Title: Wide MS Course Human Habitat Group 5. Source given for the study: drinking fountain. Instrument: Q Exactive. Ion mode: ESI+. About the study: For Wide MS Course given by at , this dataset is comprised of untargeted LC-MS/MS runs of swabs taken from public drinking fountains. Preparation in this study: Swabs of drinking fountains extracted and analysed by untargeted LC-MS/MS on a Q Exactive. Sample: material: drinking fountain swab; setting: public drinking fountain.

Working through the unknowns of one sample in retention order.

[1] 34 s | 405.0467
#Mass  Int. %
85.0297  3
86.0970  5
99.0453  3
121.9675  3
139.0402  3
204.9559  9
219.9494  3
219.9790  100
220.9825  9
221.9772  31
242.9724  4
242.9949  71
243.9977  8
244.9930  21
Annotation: Precursor loses C6H10O5 to 242.9949. Small ions: 86.0970 C5H12N+. No formula scored well. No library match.

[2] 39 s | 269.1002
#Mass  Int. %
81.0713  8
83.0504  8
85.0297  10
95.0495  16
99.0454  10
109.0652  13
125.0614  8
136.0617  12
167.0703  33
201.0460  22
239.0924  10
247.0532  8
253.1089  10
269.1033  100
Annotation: Small ions: 136.0617 C5H6N5+, 109.0652 C7H9O+, 95.0495 C6H7O+. No formula scored well. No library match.

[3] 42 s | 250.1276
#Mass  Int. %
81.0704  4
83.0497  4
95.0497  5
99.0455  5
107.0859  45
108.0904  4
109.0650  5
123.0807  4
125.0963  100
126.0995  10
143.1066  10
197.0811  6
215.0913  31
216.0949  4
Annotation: Precursor loses H2O + NH3 to 215.0913. Tentative formulas, best first: C10H20NO6+, score 0.50. The first would be C10H19NO6 as [M+H]+. Assuming C10H20NO6+: assigned ions: 215.0913 C10H15O5+, 197.0811 C10H13O4+, 143.1066 C8H15O2+, 109.0650 C7H9O+, 107.0859 C8H11+, 95.0497 C6H7O+, 83.0497 C5H7O+, 81.0704 C6H9+. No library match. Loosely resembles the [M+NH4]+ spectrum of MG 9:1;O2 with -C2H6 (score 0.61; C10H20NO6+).

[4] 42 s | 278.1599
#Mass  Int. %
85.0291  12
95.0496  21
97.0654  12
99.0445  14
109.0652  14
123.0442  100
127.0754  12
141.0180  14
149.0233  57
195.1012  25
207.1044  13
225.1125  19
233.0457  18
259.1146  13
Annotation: Small ions: 127.0754 C7H11O2+, 99.0445 C5H7O2+, 97.0654 C6H9O+, 85.0291 C4H5O2+. No formula scored well. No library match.

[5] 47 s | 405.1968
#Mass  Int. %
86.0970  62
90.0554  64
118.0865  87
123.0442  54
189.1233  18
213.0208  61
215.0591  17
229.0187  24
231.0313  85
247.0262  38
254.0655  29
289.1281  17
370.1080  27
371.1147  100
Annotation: Ion C16H29N4O8+, likely [M+H]+ of C16H28N4O8; structure open. Estimated probability 0.95.
Peaks: 289.1281 C13H21O7+; 189.1233 C8H17N2O3+; 123.0442 C7H7O2+; 118.0865 C5H12NO2+; 90.0554 C3H8NO2+; 86.0970 C5H12N+

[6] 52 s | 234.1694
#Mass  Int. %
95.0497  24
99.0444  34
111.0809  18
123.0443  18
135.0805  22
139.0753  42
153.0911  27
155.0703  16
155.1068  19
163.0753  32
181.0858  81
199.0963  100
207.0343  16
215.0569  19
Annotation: Best ion formula, uncertain: C11H24NO4+. A better scan would help confirm this. Some main peaks are unassigned, so the spectrum may be mixed.

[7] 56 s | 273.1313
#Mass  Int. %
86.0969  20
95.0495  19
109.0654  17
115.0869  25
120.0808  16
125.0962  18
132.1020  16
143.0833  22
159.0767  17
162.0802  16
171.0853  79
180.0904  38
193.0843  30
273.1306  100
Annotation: Small ions: 132.1020 C6H14NO2+, 120.0808 C8H10N+, 115.0869 C5H11N2O+, 109.0654 C7H9O+, 95.0495 C6H7O+, 86.0969 C5H12N+. No formula scored well. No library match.

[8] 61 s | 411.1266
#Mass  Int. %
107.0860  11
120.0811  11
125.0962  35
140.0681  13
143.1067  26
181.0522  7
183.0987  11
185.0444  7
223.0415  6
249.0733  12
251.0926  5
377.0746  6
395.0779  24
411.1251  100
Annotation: Precursor loses C6H10O5 to 249.0733. Small ions: 143.1067 C8H15O2+, 120.0811 C8H10N+, 107.0860 C8H11+. No formula scored well. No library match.

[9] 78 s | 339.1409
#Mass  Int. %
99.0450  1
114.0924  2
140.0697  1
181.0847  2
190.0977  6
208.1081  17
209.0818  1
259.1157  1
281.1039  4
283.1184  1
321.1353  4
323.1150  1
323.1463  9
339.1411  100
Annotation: Best ion formula, uncertain: C15H24NaO7+. The call may need more than this one scan.

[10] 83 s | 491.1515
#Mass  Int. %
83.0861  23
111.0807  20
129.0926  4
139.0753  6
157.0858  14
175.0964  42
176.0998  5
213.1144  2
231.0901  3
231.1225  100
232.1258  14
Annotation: Small ions: 157.0858 C8H13O3+, 111.0807 C7H11O+, 83.0861 C6H11+. No formula scored well. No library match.

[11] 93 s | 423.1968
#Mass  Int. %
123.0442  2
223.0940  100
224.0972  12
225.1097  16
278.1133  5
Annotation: Best ion formula, uncertain: C20H32NaO8+. Estimated probability 0.70.
Peaks: 225.1097 C10H18NaO4+; 223.0940 C10H16NaO4+

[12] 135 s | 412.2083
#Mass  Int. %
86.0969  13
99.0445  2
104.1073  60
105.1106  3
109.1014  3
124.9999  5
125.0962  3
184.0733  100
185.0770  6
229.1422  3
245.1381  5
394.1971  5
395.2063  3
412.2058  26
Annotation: A weak lead: LPC 9:1;O, C17H34NO8P, [M+H]+. Estimated probability 0.73.
Peaks: 412.2058 C17H35NO8P+ precursor; 394.1971 C17H33NO7P+ (loss of H2O); 245.1381 C12H21O5+; 184.0733 C5H15NO4P+; 124.9999 C2H6O4P+; 104.1073 C5H14NO+; 86.0969 C5H12N+

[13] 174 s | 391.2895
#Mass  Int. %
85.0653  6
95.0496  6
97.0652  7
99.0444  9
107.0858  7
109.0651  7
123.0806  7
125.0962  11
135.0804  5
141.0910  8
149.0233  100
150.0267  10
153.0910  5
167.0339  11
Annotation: Small ions: 141.0910 C8H13O2+, 109.0651 C7H9O+, 107.0858 C8H11+, 99.0444 C5H7O2+, 97.0652 C6H9O+, 95.0496 C6H7O+, 85.0653 C5H9O+. No formula scored well. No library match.

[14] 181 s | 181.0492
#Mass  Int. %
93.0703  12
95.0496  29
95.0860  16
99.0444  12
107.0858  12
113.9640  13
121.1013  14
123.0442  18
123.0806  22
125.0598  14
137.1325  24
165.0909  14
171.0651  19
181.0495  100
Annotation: Composition C9H9O4+; not identified further. Possibly formed in the source.

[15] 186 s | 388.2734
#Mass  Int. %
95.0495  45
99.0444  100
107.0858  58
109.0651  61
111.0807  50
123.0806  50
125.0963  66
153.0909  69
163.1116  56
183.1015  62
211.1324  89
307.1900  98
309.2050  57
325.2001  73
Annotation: Small ions: 163.1116 C11H15O+, 111.0807 C7H11O+, 109.0651 C7H9O+, 107.0858 C8H11+, 99.0444 C5H7O2+, 95.0495 C6H7O+. No formula scored well. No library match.
